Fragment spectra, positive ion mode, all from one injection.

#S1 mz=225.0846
**LARGE [20-100%]** 154.047 [C5H9NNaO3+ (loss of C3H5NO)], 225.085 [C8H14N2NaO4+ precursor]
**MEDIUM [5-20%]** 86.060 [C4H8NO+], 112.037 [C3H7NNaO2+], 179.081
**SMALL [0-5%]** 114.112, 135.092, 140.982, 151.076, 157.998, 166.049 [C8H8NO3+ (loss of H6NNaO)], 166.810, 177.933, 193.233, 197.091, 200.045, 207.074 [C8H12N2NaO3+ (loss of H2O)]
Call: Ion C8H14N2NaO4+, likely [M+Na]+ of C8H14N2O4; structure open. Likely class: Carboxylic acids and derivatives. A better scan would help confirm this. (p = 0.89). Observed at 387 s.
Candidates for C8H14N2O4 [M+Na]+, with the chance of each: Hydroxyprolyl-Alanine, CC(NC(=O)C1CC(O)CN1)C(=O)O: 11%; 2-[[(2S)-2-acetamidopropanoyl]amino]propanoic acid, CC(=O)NC(C)C(=O)NC(C)C(=O)O: 10%; none of these: 79%

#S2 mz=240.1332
**LARGE [20-100%]** 101.060 [C5H9O2+], 140.034 [C6H6NO3+], 142.097 [C6H12N3O+ (loss of C5H6O2)], 240.136 [C11H18N3O3+ precursor]
**MEDIUM [5-20%]** 55.054 [C4H7+]
**SMALL [0-5%]** 83.049, 109.076, 196.145
Call: Best ion formula, uncertain: C11H18N3O3+. (p = 0.56). Observed at 388 s.
Candidates for C11H17N3O3 [M+H]+, with the chance of each: CCCC(=O)NC(Cc1cncn1C)C(=O)O (in silico): 15%; none of these: 85%

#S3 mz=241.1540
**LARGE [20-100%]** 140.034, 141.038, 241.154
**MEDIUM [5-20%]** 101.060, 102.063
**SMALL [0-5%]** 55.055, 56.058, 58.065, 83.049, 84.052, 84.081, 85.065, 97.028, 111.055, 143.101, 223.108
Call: Best ion formula, uncertain: C12H21N2O3+. This ion alone may not settle the call. Observed at 389 s.

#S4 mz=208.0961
**LARGE [20-100%]** 208.097 [C11H14NO3+ precursor]
**MEDIUM [5-20%]** 96.044 [C5H6NO+]
**SMALL [0-5%]** 71.043, 83.049 [C5H7O+], 92.079, 95.049 [C6H7O+], 113.060 [C6H9O2+ (loss of C5H5NO)], 119.015, 125.946, 167.055, 180.077 [C10H12O3+•], 184.969, 202.975
Call: Best ion formula, uncertain: C11H14NO3+. (p = 0.87). Observed at 390 s.

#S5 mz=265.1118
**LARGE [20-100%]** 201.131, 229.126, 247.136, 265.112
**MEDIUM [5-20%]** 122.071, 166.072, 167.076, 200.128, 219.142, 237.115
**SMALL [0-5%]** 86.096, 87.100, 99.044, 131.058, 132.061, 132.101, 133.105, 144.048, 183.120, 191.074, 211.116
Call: Fragments with one fitting formula: 166.072 C6H8N5O+, 122.071 C6H8N3+. Formula: undetermined. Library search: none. Observed at 398 s.

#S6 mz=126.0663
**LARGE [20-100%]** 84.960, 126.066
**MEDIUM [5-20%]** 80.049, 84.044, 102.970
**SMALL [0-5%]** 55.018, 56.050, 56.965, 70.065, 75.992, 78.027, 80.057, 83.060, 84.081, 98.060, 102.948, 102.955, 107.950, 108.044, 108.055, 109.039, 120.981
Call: Ion C5H8N3O+, likely [M+H]+ of C5H7N3O; structure open. Observed at 399 s.

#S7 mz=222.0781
**LARGE [20-100%]** 222.075 [C11H12NO4+ precursor]
**MEDIUM [5-20%]** 145.049 [C6H9O4+ (loss of C5H3N)], 176.070 [C10H10NO2+ (loss of CH2O2)], 190.060, 192.065 [C10H10NO3+ (loss of CH2O)], 205.052
**SMALL [0-5%]** 59.005, 85.028 [C4H5O2+], 86.060 [C4H8NO+], 96.044 [C5H6NO+], 137.988, 166.060, 177.127, 197.048, 204.065 [C11H10NO3+ (loss of H2O)]
Call: Best ion formula, uncertain: C11H12NO4+. (p = 0.90). Observed at 401 s.

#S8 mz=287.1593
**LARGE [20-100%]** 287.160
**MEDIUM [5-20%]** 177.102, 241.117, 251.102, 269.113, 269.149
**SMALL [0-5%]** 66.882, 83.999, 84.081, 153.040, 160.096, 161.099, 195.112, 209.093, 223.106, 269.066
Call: Best ion formula, uncertain: C13H23N2O5+. This ion alone may not settle the call. Observed at 401 s.

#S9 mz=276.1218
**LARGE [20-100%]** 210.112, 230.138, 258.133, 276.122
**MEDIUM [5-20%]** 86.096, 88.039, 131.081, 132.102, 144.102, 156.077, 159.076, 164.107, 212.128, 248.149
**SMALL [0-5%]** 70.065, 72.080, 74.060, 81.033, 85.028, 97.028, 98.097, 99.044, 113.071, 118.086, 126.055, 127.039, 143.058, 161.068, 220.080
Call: Fragments with one fitting formula: 164.107 C10H14NO+, 156.077 C6H10N3O2+, 144.102 C7H14NO2+, 132.102 C6H14NO2+, 131.081 C5H11N2O2+, 126.055 C6H8NO2+, 113.071 C5H9N2O+, 99.044 C5H7O2+, 88.039 C3H6NO2+, 86.096 C5H12N+, 85.028 C4H5O2+, 81.033 C5H5O+, 72.080 C4H10N+, 70.065 C4H8N+. Formula: undetermined. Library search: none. Observed at 402 s.

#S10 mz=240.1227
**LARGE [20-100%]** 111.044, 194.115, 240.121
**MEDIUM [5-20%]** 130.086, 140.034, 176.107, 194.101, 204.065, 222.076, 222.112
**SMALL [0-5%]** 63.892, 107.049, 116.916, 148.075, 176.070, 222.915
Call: Mass differences fit H2O to 222.112, CH2O2 + H2O to 176.107. Fragments with one fitting formula: 140.034 C6H6NO3+, 130.086 C6H12NO2+, 111.044 C6H7O2+, 107.049 C7H7O+. Formula: undetermined. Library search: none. Observed at 403 s.

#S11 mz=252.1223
**LARGE [20-100%]** 121.065 [C8H9O+], 205.144, 252.123 [C13H18NO4+ precursor]
**MEDIUM [5-20%]** 136.062, 144.961, 178.050 [C9H8NO3+ (loss of C4H10O)], 206.117 [C12H16NO2+ (loss of CH2O2)], 234.142
**SMALL [0-5%]** 70.065 [C4H8N+], 75.044 [C3H7O2+], 86.044, 88.076 [C4H10NO+], 91.113, 93.950, 131.057, 132.066 [C5H10NO3+], 152.056, 152.071 [C8H10NO2+], 165.054 [C9H9O3+ (loss of C4H9NO)], 178.072, 187.008, 187.134, 190.072, 223.156, 234.074, 234.115
Call: Ion C13H18NO4+, likely [M+H]+ of C13H17NO4; structure open. (p = 0.79). Observed at 404 s.

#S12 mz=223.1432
**LARGE [20-100%]** 101.060 [C5H9O2+], 123.091 [C7H11N2+], 223.144 [C12H19N2O2+ precursor]
**MEDIUM [5-20%]** 55.054 [C4H7+], 83.049 [C5H7O+], 182.067, 195.064, 205.097, 207.032
**SMALL [0-5%]** 55.018 [C3H3O+], 65.947, 85.029 [C4H5O2+], 92.081, 121.065 [C8H9O+], 137.045, 149.060 [C9H9O2+ (loss of C3H10N2)], 156.001, 177.054, 177.102 [C10H13N2O+ (loss of C2H6O)], 198.048
Call: Best ion formula, uncertain: C12H19N2O2+. (p = 0.84). Observed at 405 s.

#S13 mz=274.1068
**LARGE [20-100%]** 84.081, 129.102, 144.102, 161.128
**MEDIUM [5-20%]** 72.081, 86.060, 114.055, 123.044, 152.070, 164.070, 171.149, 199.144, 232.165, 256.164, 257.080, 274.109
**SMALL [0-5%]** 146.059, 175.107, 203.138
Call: Mass differences fit NH3 to 257.080. Fragments with one fitting formula: 152.070 C8H10NO2+, 129.102 C6H13N2O+, 123.044 C7H7O2+, 114.055 C5H8NO2+, 86.060 C4H8NO+, 84.081 C5H10N+, 72.081 C4H10N+. Formula: undetermined. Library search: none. Observed at 406 s.

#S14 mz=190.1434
**LARGE [20-100%]** 144.138 [C8H18NO+ (loss of CH2O2)], 190.143 [C9H20NO3+ precursor]
**MEDIUM [5-20%]** 72.081 [C4H10N+], 86.096 [C5H12N+], 87.100, 101.060 [C5H9O2+ (loss of C4H11NO)], 112.076 [C6H10NO+ (loss of C3H10O2)], 126.128 [C8H16N+ (loss of CH2O2 + H2O)], 130.086 [C6H12NO2+ (loss of C3H8O)], 154.122 [C9H16NO+ (loss of 2 H2O)], 172.133 [C9H18NO2+ (loss of H2O)]
**SMALL [0-5%]** 55.054 [C4H7+], 58.065, 69.070, 84.081 [C5H10N+], 90.091 [C4H12NO+], 100.075 [C5H10NO+ (loss of C4H10O2)], 167.056, 172.097
Call: Ion C9H20NO3+, likely [M+H]+ of C9H19NO3; structure open. Likely class: Carboxylic acids and derivatives. (p = 0.90). Observed at 407 s.
Candidates for C9H19NO3 [M+H]+, with the chance of each: 2-(2-hydroxypropylamino)-3-methylpentanoic acid, CCC(C)C(NCC(C)O)C(=O)O: 17%; 2-(2-hydroxypropylamino)hexanoic acid, CCCCC(NCC(C)O)C(=O)O: 13%; 2-(2-hydroxypropylamino)-4-methylpentanoic acid, CC(C)CC(NCC(C)O)C(=O)O: 4%; none of these: 66%

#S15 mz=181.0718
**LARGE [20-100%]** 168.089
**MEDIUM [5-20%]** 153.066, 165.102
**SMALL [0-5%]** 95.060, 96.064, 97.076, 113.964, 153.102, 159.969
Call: Best ion formula, uncertain: C7H9N4O2+. This ion alone may not settle the call. Much of the strong signal is not assigned to this ion. Observed at 409 s.

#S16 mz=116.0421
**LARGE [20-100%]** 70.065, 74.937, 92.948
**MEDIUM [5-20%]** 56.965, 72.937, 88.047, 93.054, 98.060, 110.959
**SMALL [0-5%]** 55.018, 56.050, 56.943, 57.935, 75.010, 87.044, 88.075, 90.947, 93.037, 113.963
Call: Fragments with one fitting formula: 93.054 C3H9O3+, 70.065 C4H8N+. Formula: undetermined. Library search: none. Observed at 414 s.

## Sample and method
Organism: Homo sapiens
Treatment: omnivore diet
Extract: lyophilized
Method: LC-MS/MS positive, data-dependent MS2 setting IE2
Material: stool
Study: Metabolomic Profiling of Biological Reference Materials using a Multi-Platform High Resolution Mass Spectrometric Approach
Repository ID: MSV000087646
